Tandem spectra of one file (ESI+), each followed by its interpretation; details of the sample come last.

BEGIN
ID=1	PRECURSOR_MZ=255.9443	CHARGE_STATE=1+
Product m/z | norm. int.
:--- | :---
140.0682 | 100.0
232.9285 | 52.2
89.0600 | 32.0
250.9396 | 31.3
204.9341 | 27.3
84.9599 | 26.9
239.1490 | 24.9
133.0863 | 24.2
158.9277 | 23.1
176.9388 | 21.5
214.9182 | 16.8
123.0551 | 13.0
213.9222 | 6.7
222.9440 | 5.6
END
Likely inorganic or metal-containing ion. Confidence 0.80. Retention 2.0 min.

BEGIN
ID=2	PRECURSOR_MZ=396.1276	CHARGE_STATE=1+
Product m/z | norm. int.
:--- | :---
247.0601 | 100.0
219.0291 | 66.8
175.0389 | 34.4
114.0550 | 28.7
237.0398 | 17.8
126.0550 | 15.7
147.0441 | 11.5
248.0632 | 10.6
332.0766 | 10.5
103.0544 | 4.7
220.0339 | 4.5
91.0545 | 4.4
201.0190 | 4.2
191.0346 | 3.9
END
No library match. Ranked ion formulas (unconfirmed): C18H22NO9+ (score 0.54, explains 87%). Under C18H22NO9+: main product ions: 332.0766 C16H14NO7+, 247.0601 C13H11O5+, 237.0398 C11H9O6+, 219.0291 C11H7O5+, 175.0389 C10H7O3+, 147.0441 C9H7O2+. Retention 2.0 min.

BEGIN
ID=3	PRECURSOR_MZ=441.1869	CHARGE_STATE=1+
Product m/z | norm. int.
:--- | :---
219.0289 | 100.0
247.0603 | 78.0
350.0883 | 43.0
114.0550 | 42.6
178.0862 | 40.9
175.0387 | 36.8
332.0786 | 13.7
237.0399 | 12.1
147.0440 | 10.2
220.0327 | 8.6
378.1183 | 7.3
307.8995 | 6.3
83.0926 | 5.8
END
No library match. No confident formula. Fragments with one fitting formula: 114.0550 C5H8NO2+. Retention 2.0 min.

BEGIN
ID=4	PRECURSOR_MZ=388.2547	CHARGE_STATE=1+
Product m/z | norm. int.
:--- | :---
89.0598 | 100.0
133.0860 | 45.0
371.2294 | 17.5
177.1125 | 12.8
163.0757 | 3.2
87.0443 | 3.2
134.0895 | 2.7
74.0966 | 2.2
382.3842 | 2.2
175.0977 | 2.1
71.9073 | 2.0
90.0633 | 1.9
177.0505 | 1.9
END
Main product ions: 371.2294 C16H35O9+, 177.1125 C8H17O4+, 133.0860 C6H13O3+, 89.0598 C4H9O2+. [M+NH4]+ of C16H34O9, probably Octaethylene glycol, OCCOCCOCCOCCOCCOCCOCCOCCO. Likely class: Organooxygen compounds. Confidence 0.90. Retention 2.0 min.
Ranked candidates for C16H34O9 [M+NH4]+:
- Octaethylene glycol, OCCOCCOCCOCCOCCOCCOCCOCCO, p=0.90
- not listed, p=0.10

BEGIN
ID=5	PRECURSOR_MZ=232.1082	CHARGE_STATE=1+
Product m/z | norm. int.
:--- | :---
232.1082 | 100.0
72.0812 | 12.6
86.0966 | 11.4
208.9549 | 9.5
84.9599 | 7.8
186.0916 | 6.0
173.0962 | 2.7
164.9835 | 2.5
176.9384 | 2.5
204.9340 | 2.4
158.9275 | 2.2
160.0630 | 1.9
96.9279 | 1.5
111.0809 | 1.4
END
Likely inorganic or metal-containing ion. This scan alone may not settle the call. Confidence 0.78. Retention 2.0 min.

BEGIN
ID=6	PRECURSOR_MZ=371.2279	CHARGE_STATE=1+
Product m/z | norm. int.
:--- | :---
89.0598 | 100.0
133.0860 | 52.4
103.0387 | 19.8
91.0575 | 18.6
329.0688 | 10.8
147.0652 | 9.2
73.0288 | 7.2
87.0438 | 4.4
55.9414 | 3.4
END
Main product ions: 133.0860 C6H13O3+, 89.0598 C4H9O2+. [M+H]+ of C16H34O9, probably Octaethylene glycol, OCCOCCOCCOCCOCCOCCOCCOCCO. Likely class: Organooxygen compounds. Confidence 0.87. Retention 2.0 min.
Ranked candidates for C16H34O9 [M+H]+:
- Octaethylene glycol, OCCOCCOCCOCCOCCOCCOCCOCCO, p=0.87
- not listed, p=0.13

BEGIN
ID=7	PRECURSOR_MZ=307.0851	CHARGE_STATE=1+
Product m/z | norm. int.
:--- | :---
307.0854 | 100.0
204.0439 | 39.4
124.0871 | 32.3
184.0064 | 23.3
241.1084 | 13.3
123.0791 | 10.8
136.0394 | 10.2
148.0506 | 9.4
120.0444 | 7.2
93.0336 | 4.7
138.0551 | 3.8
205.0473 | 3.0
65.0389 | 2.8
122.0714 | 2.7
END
Assigned ions: 204.0439 C6H10N3O3S+, 184.0064 C7H6NO3S+, 124.0871 C6H10N3+. [M+H]+ of C13H14N4O3S, probably Cc1cc(C)nc(NS(=O)(=O)c2ccc(NC=O)cc2)n1. Likely class: Benzene and substituted derivatives. Confidence 0.73. Retention 2.0 min.
Ranked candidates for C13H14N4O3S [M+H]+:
- Cc1cc(C)nc(NS(=O)(=O)c2ccc(NC=O)cc2)n1, p=0.73
- not listed, p=0.27

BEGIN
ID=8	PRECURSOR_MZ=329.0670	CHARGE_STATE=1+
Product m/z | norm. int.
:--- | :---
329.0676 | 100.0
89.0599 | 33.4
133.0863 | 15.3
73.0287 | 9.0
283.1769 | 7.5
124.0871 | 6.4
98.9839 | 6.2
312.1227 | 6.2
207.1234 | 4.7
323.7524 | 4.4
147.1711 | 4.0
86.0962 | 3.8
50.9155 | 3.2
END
Tentatively Cc1cc(C)nc(NS(=O)(=O)c2ccc(NC=O)cc2)n1 (C13H14N4O3S, [M+Na]+). Likely class: Benzene and substituted derivatives. This ion alone may not settle the call. Confidence 0.68. Retention 2.1 min.

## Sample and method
Source: Mus musculus
Acquired on: Q Exactive
Preparation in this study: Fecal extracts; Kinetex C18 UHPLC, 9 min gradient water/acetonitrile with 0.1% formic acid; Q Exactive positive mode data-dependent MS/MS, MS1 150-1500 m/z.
Strain: C57BL/6N
Material: feces
Run type: standard
Method: C18 UHPLC, Q Exactive, positive mode
Project: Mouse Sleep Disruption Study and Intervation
